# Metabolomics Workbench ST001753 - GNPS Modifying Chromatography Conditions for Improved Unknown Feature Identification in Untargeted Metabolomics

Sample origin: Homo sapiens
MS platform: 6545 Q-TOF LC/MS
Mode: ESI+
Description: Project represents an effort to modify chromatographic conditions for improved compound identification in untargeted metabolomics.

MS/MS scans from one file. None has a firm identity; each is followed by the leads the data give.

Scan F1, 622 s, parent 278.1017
43.018   9 "C2H3O+"; 79.055   21 "C6H7+ (C8H9NO5 lost)"; 93.069   10 "C7H9+ (C7H7NO5 lost)"; 98.095   10; 103.054   61 "C8H7+ (C6H9NO5 lost)"; 104.056   13; 105.065   6; 107.048   37 "C7H7O+ (C7H9NO4 lost)"; 120.078   8; 128.050   5 "C9H6N+ (C5H10O5 lost)"; 130.052   12; 131.049   46 "C9H7O+ (C5H9NO4 lost)"; 167.091   6; 182.022   6; 186.088   13; 187.087   6; 194.023   6; 212.060   6; 214.087   9 "C13H12NO2+ (CH2O2 + H2O lost)"; 232.007   13; 232.095   100 "C13H14NO3+ (CH2O2 lost)"; 278.101   12 "precursor"
Assignment: Ion C14H16NO5+, likely [M+H]+ of C14H15NO5; structure open. Likely class: Carboxylic acids and derivatives.
Chance of each structure: O=C(O)C1CCC(=O)N1C(Cc1ccccc1)C(=O)O as [M+H]+ (in silico), p=0.17; 2-[[(1R)-1-carboxy-2-phenylethyl]amino]pentanedioic acid, O=C(O)CCC(NC(Cc1ccccc1)C(=O)O)C(=O)O as [M+H-H2O]+, p=0.07; O=C(O)C1CC(=O)N(C(Cc2ccccc2)C(=O)O)C1 as [M+H]+, p=0.05; CC(=CC(=O)O)C(=O)NC(Cc1ccccc1)C(=O)O as [M+H]+, p=0.04; not listed, p=0.67

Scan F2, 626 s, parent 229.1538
41.040   24; 43.054   17 "C3H7+ (C8H14N2O3 lost)"; 44.050   12 "C2H6N+ (C9H15NO3 lost)"; 70.064   71 "C4H8N+ (C7H13NO3 lost)"; 86.095   100 "C5H12N+ (C6H9NO3 lost)"; 98.989   9; 100.073   8; 112.898   7; 115.084   14; 116.070   84 "C5H10NO2+ (C6H11NO lost)"; 132.012   8; 139.017   15; 141.109   8; 145.102   8; 147.044   9; 147.982   34; 149.078   7; 163.004   24; 171.003   10; 177.101   21 "C10H13N2O+ (CH8O2 lost)"; 196.949   9; 205.014   17
Assignment: Ion C11H21N2O3+, likely [M+H]+ of C11H20N2O3; structure open. Likely class: Carboxylic acids and derivatives.
Chance of each structure for C11H20N2O3 [M+H]+: Leucylproline, CC(C)CC(N)C(=O)N1CCCC1C(=O)O, p=0.18; H-Ile-Pro-OH, CCC(C)C(N)C(=O)N1CCCC1C(=O)O, p=0.11; not listed, p=0.71

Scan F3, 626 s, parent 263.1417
55.019   12 "C3H3O+"; 58.065   14 "C3H8N+"; 70.065   8 "C4H8N+ (C7H15NO3S lost)"; 86.096   100 "C5H12N+ (C6H11NO3S lost)"; 96.022   16; 104.052   9 "C4H10NS+ (C7H13NO3 lost)"; 112.113   12 "C7H14N+ (C4H9NO3S lost)"; 133.031   10 "C5H9O2S+ (C6H14N2O lost)"; 140.970   13; 147.079   8 "C10H11O+ (CH12N2O2S lost)"; 150.057   20 "C5H12NO2S+ (C6H11NO lost)"; 162.000   11; 162.981   7; 179.014   10; 185.061   13; 186.033   9; 188.039   10; 192.056   7; 193.098   15; 221.088   18; 222.050   10; 235.074   9
Assignment: Ion C11H23N2O3S+, likely [M+H]+ of C11H22N2O3S; structure open. Likely class: Carboxylic acids and derivatives.
Chance of each structure for C11H22N2O3S [M+H]+: Leu-met, CSCCC(NC(=O)C(N)CC(C)C)C(=O)O, p=0.10; not listed, p=0.90

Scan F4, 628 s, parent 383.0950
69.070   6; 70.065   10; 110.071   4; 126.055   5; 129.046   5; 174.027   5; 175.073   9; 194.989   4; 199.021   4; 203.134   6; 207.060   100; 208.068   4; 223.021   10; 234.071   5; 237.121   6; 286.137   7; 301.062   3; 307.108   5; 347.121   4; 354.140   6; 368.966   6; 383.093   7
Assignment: Fragments with one fitting formula: 70.065 C4H8N+, 69.070 C5H9+.

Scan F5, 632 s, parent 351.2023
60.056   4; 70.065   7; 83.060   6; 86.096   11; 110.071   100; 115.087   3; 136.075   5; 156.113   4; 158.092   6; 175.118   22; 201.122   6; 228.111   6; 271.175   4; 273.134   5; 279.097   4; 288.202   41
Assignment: Fragments with one fitting formula: 86.096 C5H12N+, 83.060 C4H7N2+, 70.065 C4H8N+.

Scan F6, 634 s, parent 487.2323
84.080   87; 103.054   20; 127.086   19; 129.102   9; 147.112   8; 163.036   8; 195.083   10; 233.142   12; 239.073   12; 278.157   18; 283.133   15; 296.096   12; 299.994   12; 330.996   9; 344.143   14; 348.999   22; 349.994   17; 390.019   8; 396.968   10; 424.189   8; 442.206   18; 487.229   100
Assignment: Fragments with one fitting formula: 147.112 C6H15N2O2+, 103.054 C8H7+, 84.080 C5H10N+.

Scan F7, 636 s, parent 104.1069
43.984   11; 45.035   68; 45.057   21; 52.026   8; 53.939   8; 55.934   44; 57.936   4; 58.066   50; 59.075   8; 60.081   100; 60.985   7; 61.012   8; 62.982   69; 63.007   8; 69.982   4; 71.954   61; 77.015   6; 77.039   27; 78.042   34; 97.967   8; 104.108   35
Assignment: [M]+ of C5H14NO, probably Choline, C[N+](C)(C)CCO.

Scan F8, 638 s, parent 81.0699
41.039   85 "C3H5+ (C3H4 lost)"; 51.023   34 "C4H3+ (C2H6 lost)"; 52.020   8; 53.039   100 "C4H5+ (C2H4 lost)"; 55.054   21 "C4H7+ (C2H2 lost)"; 62.963   41; 62.982   8; 65.039   15 "C5H5+ (CH4 lost)"; 66.046   23; 77.038   67; 79.053   28; 81.069   30 "precursor"
Assignment: Ion formula probably C6H9+.

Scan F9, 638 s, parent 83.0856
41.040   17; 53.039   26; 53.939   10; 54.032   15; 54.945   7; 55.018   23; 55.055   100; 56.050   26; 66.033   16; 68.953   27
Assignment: Ion formula probably C6H11+. The call may need more than this one scan.

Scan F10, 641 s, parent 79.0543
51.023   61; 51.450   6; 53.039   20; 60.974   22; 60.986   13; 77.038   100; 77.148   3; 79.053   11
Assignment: Ion formula probably C6H7+. Possibly formed in the source.

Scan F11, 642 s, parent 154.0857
40.969   17; 42.034   37 "C2H4N+ (C6H8O2 lost)"; 53.940   13; 55.019   23; 56.049   16 "C3H6N+ (C5H6O2 lost)"; 65.037   24; 68.944   15; 70.029   17 "C3H4NO+ (C5H8O lost)"; 77.039   34 "C6H5+ (C2H7NO2 lost)"; 81.069   26 "C6H9+ (C2H3NO2 lost)"; 82.066   20 "C5H8N+ (C3H4O2 lost)"; 91.054   59 "C7H7+ (CH5NO2 lost)"; 93.056   46; 95.048   14 "C6H7O+ (C2H5NO lost)"; 95.083   18; 98.059   23 "C5H8NO+ (C3H4O lost)"; 108.080   16 "C7H10N+ (CH2O2 lost)"; 109.051   32; 123.069   25; 124.074   11; 126.091   100 "C7H12NO+ (CO lost)"; 139.061   32
Assignment: Ion C8H12NO2+, likely [M+H]+ of C8H11NO2; structure open.
Chance of each structure for C8H11NO2 [M+H]+: Dopamine, NCCc1ccc(O)c(O)c1, p=0.12; not listed, p=0.88

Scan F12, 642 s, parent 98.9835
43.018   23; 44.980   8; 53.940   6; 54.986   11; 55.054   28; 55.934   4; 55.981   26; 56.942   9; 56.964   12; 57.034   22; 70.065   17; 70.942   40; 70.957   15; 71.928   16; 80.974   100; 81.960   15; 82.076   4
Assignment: Reads as inorganic or metal-containing ion.

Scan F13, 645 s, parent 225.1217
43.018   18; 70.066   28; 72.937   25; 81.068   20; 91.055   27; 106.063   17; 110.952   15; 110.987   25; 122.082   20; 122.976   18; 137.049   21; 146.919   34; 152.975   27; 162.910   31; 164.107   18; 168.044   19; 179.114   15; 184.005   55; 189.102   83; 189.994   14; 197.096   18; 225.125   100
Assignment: Precursor loses 2 H2O to 189.102. Fragments with one fitting formula: 91.055 C7H7+, 70.066 C4H8N+, 43.018 C2H3O+.

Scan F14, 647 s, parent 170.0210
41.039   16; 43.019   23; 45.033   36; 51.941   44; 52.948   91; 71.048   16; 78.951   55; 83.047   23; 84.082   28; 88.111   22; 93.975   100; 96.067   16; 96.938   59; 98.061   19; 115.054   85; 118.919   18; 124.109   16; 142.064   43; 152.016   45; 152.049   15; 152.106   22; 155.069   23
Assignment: Fragments with one fitting formula: 45.033 C2H5O+.

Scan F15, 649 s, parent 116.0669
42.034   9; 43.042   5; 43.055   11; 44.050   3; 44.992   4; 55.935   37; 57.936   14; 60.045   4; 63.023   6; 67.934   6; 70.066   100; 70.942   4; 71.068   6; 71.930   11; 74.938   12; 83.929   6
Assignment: Fragments with one fitting formula: 43.055 C3H7+.

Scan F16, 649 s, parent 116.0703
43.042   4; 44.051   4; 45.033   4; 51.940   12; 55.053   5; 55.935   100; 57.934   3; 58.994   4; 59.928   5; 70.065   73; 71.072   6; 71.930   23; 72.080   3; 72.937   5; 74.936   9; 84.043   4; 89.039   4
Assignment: Composition C5H10NO2+; not identified further. Some main peaks are unassigned, so the spectrum may be mixed.

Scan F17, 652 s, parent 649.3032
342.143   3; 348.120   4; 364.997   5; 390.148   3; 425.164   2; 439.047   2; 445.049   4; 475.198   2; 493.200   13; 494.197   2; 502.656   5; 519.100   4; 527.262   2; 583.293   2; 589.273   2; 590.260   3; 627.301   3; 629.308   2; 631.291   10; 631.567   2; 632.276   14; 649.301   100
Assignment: Precursor loses NH3 to 632.276, H2O to 631.291. Tentative formulas, best first: C35H45N4O6S+ (score 0.33, explains 72%); C38H41N4O6+ (score 0.17, explains 66%).

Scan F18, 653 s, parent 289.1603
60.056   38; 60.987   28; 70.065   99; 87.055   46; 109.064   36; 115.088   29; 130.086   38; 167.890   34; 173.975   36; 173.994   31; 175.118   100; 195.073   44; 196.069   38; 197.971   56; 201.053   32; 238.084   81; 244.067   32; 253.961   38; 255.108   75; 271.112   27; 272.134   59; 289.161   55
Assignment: Precursor loses NH3 to 272.134. Fragments with one fitting formula: 87.055 C3H7N2O+, 70.065 C4H8N+.

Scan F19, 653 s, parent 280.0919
56.967   9; 58.066   10 "C3H8N+"; 72.078   6; 84.044   7 "C4H6NO+ (C4H14NaO5P lost)"; 84.080   8 "C5H10N+ (C3H10NaO6P lost)"; 86.097   17 "C5H12N+ (C3H8NaO6P lost)"; 97.995   9; 104.107   88 "C5H14NO+ (C3H6NaO5P lost)"; 110.094   5 "C5H13NNa+ (C3H7O6P lost)"; 114.095   3; 150.027   8; 151.075   6; 158.102   5; 174.965   3; 178.975   4; 179.986   8; 189.997   4; 197.105   4; 199.061   6; 216.085   4; 221.018   100 "C5H11NaO6P+ (C3H9N lost)"; 280.092   10 "precursor"
Assignment: [M+Na]+ of C8H20NO6P; best candidate, uncertain: Glycero-3-phosphocholine, C[N+](C)(C)CCOP(=O)([O-])OCC(O)CO. Likely class: Glycerophospholipids.
Chance of each structure for C8H20NO6P [M+Na]+: Glycero-3-phosphocholine, C[N+](C)(C)CCOP(=O)([O-])OCC(O)CO, p=0.70; beta-glycerylphosphocholine, C[N+](C)(C)CCOP(=O)([O-])OC(CO)CO, p=0.07; not listed, p=0.23

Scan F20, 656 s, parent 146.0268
51.938   3; 57.934   4; 58.995   77 "C2H3S+ (C3H5NO2 lost)"; 59.929   6; 65.040   4; 67.936   8; 68.050   4; 71.049   4; 72.936   5; 84.082   4; 84.959   4; 86.991   15 "C3H3OS+ (C2H5NO lost)"; 91.053   41; 100.021   100 "C4H6NS+ (CH2O2 lost)"; 102.034   3; 104.048   5; 105.070   4; 117.057   15; 118.065   65; 128.049   48; 138.984   4
Assignment: Ion formula probably C5H8NO2S+. The call may need more than this one scan.
Chance of each structure for C5H7NO2S [M+H]+: 2-methyl-4,5-dihydro-1,3-thiazole-4-carboxylic acid, CC1=NC(C(=O)O)CS1, p=0.18; 5-methyl-2H-1,3-thiazole-5-carboxylic acid, CC1(C(=O)O)C=NCS1, p=0.03; not listed, p=0.79

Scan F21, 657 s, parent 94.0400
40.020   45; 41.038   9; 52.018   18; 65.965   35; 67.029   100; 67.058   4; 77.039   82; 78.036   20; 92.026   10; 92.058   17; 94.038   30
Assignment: Precursor loses HCN to 67.029. Fragments with one fitting formula: 77.039 C6H5+, 67.029 C3H3N2+, 52.018 C3H2N+, 41.038 C3H5+.

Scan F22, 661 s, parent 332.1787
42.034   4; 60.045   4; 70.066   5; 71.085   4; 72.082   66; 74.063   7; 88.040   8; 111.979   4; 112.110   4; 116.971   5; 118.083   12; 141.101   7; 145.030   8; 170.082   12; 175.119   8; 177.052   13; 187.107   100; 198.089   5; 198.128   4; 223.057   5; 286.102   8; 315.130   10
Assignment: Fragments with one fitting formula: 88.040 C3H6NO2+, 72.082 C4H10N+.
